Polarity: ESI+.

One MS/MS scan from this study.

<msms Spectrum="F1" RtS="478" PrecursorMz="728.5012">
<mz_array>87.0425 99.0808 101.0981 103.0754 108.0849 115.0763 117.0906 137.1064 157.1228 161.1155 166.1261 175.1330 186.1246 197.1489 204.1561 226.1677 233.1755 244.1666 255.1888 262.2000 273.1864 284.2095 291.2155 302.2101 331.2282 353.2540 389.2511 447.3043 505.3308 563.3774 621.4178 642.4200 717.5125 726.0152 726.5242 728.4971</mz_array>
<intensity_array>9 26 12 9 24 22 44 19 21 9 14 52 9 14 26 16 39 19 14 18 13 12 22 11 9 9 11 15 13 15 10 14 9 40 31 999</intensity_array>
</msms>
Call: Small ions: 137.1064 C8H13N2+, 117.0906 C6H13O2+, 99.0808 C6H11O+.
